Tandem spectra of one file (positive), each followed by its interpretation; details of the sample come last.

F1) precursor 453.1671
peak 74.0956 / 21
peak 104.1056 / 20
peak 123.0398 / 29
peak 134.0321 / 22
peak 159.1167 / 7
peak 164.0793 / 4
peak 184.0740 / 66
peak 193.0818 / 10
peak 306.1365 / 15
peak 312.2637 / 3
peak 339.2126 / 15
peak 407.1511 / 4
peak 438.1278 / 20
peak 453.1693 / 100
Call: Low-mass fragments fit 159.1167 C12H15+, 74.0956 C4H12N+. Eluted at 1.4 min.

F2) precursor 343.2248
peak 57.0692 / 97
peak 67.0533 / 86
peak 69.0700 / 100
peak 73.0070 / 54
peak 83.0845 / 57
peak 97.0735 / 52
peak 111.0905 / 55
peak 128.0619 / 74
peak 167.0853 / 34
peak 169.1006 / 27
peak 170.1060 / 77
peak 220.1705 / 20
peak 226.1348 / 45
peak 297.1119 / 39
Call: Tentative composition C22H31O3+. This scan alone may not settle the call. Eluted at 0.9 min.
Peak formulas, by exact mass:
- 226.1348 C16H18O+•
- 169.1006 C13H13+
- 167.0853 C13H11+
- 128.0619 C10H8+•
- 83.0845 C6H11+
- 69.0700 C5H9+
- 67.0533 C5H7+
- 57.0692 C4H9+

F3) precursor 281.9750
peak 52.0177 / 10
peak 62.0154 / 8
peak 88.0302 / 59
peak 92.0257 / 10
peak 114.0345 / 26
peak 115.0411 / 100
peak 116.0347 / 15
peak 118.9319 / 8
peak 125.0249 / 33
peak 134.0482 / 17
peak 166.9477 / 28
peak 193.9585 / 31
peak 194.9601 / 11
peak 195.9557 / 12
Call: Tentative composition C11H9BrNO3+. Eluted at 1.1 min.
Peak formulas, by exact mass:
- 116.0347 C4H6NO3+
- 115.0411 C8H5N+•
- 88.0302 C7H4+•
- 52.0177 C3H2N+

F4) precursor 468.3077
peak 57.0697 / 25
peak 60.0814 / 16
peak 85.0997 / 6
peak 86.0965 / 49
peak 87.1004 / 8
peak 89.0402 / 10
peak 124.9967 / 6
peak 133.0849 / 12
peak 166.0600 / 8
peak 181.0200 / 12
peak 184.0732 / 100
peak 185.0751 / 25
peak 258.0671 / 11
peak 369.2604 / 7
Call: The ion is C22H47NO7P+. This scan alone may not settle the call. Eluted at 1.0 min.
Peak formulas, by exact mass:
- 184.0732 C5H15NO4P+
- 133.0849 C6H13O3+
- 86.0965 C5H12N+
- 60.0814 C3H10N+
- 57.0697 C4H9+

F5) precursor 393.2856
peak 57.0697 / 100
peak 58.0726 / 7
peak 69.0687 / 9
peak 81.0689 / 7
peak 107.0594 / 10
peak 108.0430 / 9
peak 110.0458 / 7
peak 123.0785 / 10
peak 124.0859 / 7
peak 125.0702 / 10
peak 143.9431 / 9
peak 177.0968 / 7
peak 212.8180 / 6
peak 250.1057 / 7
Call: Tentative composition C21H37N4O3+. Another ion of the same compound would help confirm this. Eluted at 1.2 min.
Peak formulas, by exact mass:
- 125.0702 C6H9N2O+
- 124.0859 C6H10N3+
- 123.0785 C6H9N3+•
- 107.0594 C6H7N2+
- 81.0689 C6H9+
- 57.0697 C4H9+

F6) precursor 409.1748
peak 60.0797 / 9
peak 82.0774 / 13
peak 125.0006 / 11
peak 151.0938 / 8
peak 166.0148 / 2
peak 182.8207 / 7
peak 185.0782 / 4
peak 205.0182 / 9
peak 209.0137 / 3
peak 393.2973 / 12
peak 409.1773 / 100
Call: Tentative composition C23H25N2O5+. This scan alone may not settle the call. Eluted at 1.1 min.

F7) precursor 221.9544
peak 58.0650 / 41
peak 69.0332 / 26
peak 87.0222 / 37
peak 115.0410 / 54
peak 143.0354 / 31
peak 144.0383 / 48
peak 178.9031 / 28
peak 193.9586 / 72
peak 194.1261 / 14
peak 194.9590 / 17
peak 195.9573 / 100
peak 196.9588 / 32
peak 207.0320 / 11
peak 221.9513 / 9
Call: Tentative composition C9H5BrNO+. This scan alone may not settle the call. Some main peaks are unassigned, so the spectrum may be mixed. Eluted at 1.0 min.

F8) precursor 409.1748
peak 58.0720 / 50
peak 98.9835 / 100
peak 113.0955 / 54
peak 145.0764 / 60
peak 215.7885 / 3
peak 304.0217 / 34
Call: Tentative composition C23H25N2O5+. This scan alone may not settle the call. Some main peaks are unassigned, so the spectrum may be mixed. Eluted at 1.1 min.

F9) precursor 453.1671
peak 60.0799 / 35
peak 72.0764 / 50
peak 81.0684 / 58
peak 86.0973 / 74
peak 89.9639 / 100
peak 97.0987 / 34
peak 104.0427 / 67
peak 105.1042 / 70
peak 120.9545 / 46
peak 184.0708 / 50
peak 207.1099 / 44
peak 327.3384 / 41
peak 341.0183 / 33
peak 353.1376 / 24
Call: Low-mass fragments fit 86.0973 C5H12N+, 60.0799 C3H10N+. Eluted at 1.4 min.

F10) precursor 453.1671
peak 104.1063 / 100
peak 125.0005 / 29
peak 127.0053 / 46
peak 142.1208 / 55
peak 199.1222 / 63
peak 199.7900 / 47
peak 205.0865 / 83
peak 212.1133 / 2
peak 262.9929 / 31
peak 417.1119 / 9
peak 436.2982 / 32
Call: Tentative composition C24H30KO6+. This scan alone may not settle the call. Some main peaks are unassigned, so the spectrum may be mixed. Eluted at 1.3 min.

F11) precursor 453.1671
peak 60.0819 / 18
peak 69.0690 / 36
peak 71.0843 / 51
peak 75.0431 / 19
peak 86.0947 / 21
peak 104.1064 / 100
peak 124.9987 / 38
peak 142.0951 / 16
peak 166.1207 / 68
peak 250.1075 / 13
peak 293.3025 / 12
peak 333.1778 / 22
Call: Low-mass fragments fit 104.1064 C5H14NO+, 69.0690 C5H9+. Eluted at 1.3 min.

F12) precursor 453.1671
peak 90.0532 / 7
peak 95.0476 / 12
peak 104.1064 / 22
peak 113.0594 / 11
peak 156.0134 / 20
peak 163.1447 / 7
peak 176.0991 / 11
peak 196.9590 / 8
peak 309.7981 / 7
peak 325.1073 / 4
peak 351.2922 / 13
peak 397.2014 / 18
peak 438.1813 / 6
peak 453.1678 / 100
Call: Tentative composition C24H30KO6+. This scan alone may not settle the call. Eluted at 1.3 min.

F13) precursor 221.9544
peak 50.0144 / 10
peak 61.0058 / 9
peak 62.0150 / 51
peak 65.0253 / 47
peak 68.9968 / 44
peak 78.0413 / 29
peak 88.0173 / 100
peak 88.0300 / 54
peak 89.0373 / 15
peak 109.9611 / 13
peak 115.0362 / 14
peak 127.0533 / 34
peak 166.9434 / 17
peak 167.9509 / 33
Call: Tentative composition C9H5BrNO+. This scan alone may not settle the call. Eluted at 1.0 min.
Peak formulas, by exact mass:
- 88.0300 C7H4+•
- 65.0253 C4H3N+•
- 50.0144 C4H2+•

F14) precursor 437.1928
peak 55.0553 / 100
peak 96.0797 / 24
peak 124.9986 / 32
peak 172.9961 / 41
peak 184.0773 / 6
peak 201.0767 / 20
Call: Tentative composition C24H30NaO6+. This scan alone may not settle the call. Eluted at 1.0 min.

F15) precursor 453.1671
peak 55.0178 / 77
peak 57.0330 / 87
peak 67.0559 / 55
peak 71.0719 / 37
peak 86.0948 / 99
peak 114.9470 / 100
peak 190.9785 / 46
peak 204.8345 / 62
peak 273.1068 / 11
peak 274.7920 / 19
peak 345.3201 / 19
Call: Low-mass fragments fit 57.0330 C3H5O+, 55.0178 C3H3O+. Eluted at 1.3 min.

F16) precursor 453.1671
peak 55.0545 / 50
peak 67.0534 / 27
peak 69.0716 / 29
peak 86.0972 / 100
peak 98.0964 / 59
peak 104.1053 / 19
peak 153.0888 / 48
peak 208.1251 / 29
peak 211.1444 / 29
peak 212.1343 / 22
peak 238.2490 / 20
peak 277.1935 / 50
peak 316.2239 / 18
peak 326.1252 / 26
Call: Low-mass fragments fit 98.0964 C6H12N+, 86.0972 C5H12N+, 67.0534 C5H7+, 55.0545 C4H7+. Eluted at 1.3 min.

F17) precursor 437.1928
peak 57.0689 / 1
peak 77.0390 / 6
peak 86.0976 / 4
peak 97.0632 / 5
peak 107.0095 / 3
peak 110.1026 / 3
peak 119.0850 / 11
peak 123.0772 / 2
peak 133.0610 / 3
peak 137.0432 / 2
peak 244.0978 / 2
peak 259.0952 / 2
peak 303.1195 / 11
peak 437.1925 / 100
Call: Low-mass fragments fit 119.0850 C9H11+, 77.0390 C6H5+. Eluted at 1.2 min.

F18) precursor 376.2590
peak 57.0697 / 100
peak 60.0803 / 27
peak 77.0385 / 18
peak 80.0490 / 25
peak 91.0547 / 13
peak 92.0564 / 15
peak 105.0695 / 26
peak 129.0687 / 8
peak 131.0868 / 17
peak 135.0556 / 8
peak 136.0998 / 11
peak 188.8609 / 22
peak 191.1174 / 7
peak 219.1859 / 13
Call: [M+H]+ of C21H33N3O3; best candidate, uncertain: CC(C)(C)C(=O)Nc1cc(NC(=O)C(C)(C)C)cc(NC(=O)C(C)(C)C)c1. This scan alone may not settle the call. Eluted at 1.2 min.
Peak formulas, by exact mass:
- 219.1859 C14H23N2+
- 191.1174 C11H15N2O+
- 136.0998 C8H12N2+•
- 135.0556 C7H7N2O+
- 105.0695 C8H9+
- 91.0547 C7H7+
- 80.0490 C5H6N+
- 77.0385 C6H5+
- 60.0803 C3H10N+
- 57.0697 C4H9+
Candidates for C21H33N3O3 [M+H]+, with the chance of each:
- CC(C)(C)C(=O)Nc1cc(NC(=O)C(C)(C)C)cc(NC(=O)C(C)(C)C)c1 66%
- not listed 34%

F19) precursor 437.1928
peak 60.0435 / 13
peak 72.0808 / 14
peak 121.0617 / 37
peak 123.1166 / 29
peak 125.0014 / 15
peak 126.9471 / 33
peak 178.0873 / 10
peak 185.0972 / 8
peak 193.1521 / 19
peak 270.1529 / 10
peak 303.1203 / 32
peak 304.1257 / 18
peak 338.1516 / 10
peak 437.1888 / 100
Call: Low-mass fragments fit 123.1166 C9H15+, 72.0808 C4H10N+, 60.0435 C2H6NO+. Eluted at 1.3 min.

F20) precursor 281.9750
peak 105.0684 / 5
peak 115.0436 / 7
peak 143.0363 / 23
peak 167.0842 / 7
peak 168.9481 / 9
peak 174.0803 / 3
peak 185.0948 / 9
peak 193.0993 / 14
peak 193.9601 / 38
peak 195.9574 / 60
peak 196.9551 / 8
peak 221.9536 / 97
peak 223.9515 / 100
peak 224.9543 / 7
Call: Reads as inorganic or metal-containing ion. Eluted at 1.0 min.

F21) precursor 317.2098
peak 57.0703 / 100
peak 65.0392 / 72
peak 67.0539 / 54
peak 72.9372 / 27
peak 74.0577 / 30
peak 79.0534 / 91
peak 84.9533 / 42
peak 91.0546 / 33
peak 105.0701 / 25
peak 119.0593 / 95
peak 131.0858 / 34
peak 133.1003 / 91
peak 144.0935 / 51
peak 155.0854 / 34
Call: Tentative composition C20H29O3+. This scan alone may not settle the call. Eluted at 1.0 min.
Peak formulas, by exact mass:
- 155.0854 C12H11+
- 144.0935 C11H12+•
- 133.1003 C10H13+
- 131.0858 C10H11+
- 105.0701 C8H9+
- 91.0546 C7H7+
- 79.0534 C6H7+
- 67.0539 C5H7+
- 65.0392 C5H5+
- 57.0703 C4H9+

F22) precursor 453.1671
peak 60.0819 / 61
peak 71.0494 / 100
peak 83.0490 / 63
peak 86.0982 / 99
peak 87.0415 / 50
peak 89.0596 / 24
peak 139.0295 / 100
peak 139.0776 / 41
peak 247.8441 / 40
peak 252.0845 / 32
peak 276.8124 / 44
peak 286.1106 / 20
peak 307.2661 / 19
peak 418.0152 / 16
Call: Low-mass fragments fit 89.0596 C4H9O2+, 71.0494 C4H7O+. Eluted at 1.2 min.

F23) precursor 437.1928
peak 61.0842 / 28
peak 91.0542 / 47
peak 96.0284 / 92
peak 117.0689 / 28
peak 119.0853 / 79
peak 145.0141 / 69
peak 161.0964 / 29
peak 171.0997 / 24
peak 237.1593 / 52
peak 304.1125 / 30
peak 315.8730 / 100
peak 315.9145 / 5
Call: Tentative composition C24H30NaO6+. This scan alone may not settle the call. Eluted at 1.2 min.

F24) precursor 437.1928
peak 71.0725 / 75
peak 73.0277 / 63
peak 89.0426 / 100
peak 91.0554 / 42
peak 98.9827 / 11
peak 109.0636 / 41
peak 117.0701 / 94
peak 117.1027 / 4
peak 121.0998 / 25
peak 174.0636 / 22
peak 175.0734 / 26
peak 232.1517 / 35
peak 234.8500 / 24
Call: Tentative composition C24H30NaO6+. This scan alone may not settle the call. Eluted at 0.9 min.

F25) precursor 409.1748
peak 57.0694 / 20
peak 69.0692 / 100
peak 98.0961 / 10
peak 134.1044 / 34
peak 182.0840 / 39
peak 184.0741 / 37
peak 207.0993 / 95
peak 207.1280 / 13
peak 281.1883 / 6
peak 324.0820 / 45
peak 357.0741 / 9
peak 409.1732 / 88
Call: Low-mass fragments fit 98.0961 C6H12N+, 69.0692 C5H9+, 57.0694 C4H9+. Eluted at 1.1 min.

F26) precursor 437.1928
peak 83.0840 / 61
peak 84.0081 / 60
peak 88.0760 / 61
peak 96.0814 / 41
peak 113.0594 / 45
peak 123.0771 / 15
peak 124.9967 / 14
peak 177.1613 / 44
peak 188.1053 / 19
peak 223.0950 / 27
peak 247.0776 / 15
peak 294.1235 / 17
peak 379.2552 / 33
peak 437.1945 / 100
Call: Tentative composition C24H30NaO6+. This scan alone may not settle the call. Some main peaks are unassigned, so the spectrum may be mixed. Eluted at 1.3 min.

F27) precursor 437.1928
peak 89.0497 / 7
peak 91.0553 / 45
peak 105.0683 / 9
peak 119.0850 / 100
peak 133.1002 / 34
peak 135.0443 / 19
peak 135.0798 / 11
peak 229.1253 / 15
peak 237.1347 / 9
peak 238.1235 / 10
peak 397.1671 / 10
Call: Tentative composition C24H30NaO6+. Eluted at 1.2 min.
Peak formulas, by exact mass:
- 135.0798 C9H11O+
- 135.0443 C8H7O2+
- 133.1002 C10H13+
- 119.0850 C9H11+

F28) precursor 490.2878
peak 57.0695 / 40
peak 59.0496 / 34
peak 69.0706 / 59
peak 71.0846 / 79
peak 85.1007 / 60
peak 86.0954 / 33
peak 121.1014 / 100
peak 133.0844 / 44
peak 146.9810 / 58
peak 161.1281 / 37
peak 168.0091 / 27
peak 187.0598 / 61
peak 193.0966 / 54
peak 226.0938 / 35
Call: Tentatively the lipid LPC 14:0 (C22H46NO7P, [M+Na]+). This scan alone may not settle the call. Eluted at 1.0 min.
Peak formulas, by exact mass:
- 146.9810 C2H5NaO4P+
- 121.1014 C9H13+
- 86.0954 C5H12N+
- 85.1007 C6H13+
- 71.0846 C5H11+
- 69.0706 C5H9+
- 59.0496 C3H7O+
- 57.0695 C4H9+

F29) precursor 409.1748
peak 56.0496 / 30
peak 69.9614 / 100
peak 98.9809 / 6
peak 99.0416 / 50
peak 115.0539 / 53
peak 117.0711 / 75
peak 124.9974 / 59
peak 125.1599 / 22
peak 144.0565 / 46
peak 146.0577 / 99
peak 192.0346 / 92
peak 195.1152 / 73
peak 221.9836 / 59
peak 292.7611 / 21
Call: Tentative composition C23H25N2O5+. This scan alone may not settle the call. Eluted at 1.1 min.

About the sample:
Source: Tunicata
MS platform: 6545 Q-TOF LC/MS
Preparation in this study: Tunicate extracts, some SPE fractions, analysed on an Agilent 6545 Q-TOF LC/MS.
Method: Agilent 6545 Q-TOF LC/MS
Material: tunicate
Dataset: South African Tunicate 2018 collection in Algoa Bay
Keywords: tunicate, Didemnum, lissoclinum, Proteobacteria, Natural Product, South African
